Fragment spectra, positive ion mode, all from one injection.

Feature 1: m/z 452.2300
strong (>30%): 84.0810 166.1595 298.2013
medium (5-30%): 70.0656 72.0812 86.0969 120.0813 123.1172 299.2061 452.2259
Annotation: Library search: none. Candidate ion formulas, none certain: C23H34NO8+ (77% of fragment height). Fragments with one fitting formula: 166.1595 C11H20N+, 123.1172 C9H15+, 120.0813 C8H10N+, 86.0969 C5H12N+, 84.0810 C5H10N+, 72.0812 C4H10N+, 70.0656 C4H8N+. Commonly read as 84.0810 (lysine or pipecolate immonium), 70.0656 (proline immonium), though other structures fit. It comes off at 3.1 min.

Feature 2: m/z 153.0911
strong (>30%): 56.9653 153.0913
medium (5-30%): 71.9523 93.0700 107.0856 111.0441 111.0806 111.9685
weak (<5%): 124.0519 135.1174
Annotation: Composition C9H13O2+; not identified further. It comes off at 3.3 min.

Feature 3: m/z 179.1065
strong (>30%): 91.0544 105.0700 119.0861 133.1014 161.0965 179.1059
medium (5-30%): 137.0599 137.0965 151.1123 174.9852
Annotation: Ion C11H15O2+, likely [M+H]+ of C11H14O2; structure open. Confidence 0.74. It comes off at 3.4 min.
Possible structures (probability): Loliolide, CC1(C)CC(O)CC2(C)OC(=O)C=C12 as [M+H-H2O]+ (19%); 4a,7-dimethyl-6,8a-dihydro-5H-chromen-2-one, CC1=CC2OC(=O)C=CC2(C)CC1 as [M+H]+ (4%); not listed (77%)
Fragment ions: 91.0544 C7H7+; 105.0700 C8H9+; 119.0861 C9H11+; 133.1014 C10H13+; 137.0599 C8H9O2+; 137.0965 C9H13O+; 151.1123 C10H15O+; 161.0965 C11H13O+; 179.1059 C11H15O2+ (precursor)

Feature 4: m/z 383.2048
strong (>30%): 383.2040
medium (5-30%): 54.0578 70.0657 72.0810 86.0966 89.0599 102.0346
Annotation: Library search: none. Formula: undetermined. Fragments with one fitting formula: 89.0599 C4H9O2+, 86.0966 C5H12N+, 72.0810 C4H10N+, 70.0657 C4H8N+. Commonly read as 89.0599 (polyethylene glycol unit), 86.0966 (leucine or isoleucine immonium), 70.0657 (proline immonium), though other structures fit. It comes off at 3.4 min.

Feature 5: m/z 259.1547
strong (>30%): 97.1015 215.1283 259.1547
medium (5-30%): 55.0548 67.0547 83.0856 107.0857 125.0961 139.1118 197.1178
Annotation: Tentatively 1,4,7-trioxacyclohexadecane-8,16-dione, O=C1CCCCCCCC(=O)OCCOCCO1 (C13H22O5, [M+H]+). Confidence 0.53. It comes off at 3.5 min.
Possible structures (probability): 1,4,7-trioxacyclohexadecane-8,16-dione, O=C1CCCCCCCC(=O)OCCOCCO1 as [M+H]+ (53%); 9-[2-(2-hydroxyethoxy)ethoxy]-9-oxononanoic acid, O=C(O)CCCCCCCC(=O)OCCOCCO as [M+H-H2O]+ (5%); bis(2-hydroxyethyl) nonanedioate, O=C(CCCCCCCC(=O)OCCO)OCCO as [M+H-H2O]+ (4%); not listed (38%)
Fragment ions: 55.0548 C4H7+; 67.0547 C5H7+; 83.0856 C6H11+; 97.1015 C7H13+; 107.0857 C8H11+; 125.0961 C8H13O+; 139.1118 C9H15O+; 197.1178 C11H17O3+; 215.1283 C11H19O4+; 259.1547 C13H23O5+ (precursor)

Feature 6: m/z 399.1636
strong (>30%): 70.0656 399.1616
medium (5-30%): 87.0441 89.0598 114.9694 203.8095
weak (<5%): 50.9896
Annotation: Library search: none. Formula: undetermined. Fragments with one fitting formula: 89.0598 C4H9O2+, 87.0441 C4H7O2+, 70.0656 C4H8N+. Commonly read as 89.0598 (polyethylene glycol unit), 70.0656 (proline immonium), though other structures fit. It comes off at 3.8 min.

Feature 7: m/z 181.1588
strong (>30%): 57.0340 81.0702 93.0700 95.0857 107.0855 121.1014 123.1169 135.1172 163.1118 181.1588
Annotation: Composition C12H21O+; not identified further. This scan alone may not settle the call. Confidence 0.98. It comes off at 3.9 min.
Fragment ions: 57.0340 C3H5O+; 81.0702 C6H9+; 93.0700 C7H9+; 95.0857 C7H11+; 107.0855 C8H11+; 121.1014 C9H13+; 123.1169 C9H15+; 135.1172 C10H15+; 181.1588 C12H21O+ (precursor)

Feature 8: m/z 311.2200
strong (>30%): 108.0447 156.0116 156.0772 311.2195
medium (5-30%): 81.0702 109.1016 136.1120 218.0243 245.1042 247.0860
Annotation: Ion formula probably C16H32NaO4+. Another ion of the same compound would help confirm this. It comes off at 3.9 min.

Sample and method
Organism or sample type: Homo sapiens
MS platform: Q Exactive
Study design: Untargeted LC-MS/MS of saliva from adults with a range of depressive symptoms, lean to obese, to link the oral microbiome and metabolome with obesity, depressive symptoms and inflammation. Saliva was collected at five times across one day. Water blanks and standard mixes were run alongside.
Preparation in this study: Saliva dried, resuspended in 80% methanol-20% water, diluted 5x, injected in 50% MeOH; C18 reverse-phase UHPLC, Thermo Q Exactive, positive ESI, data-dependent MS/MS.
Extract: 80% methanol
Material: saliva
Time: waking
Study: SEED - Saliva Dataset
Tags: saliva, human, SEED
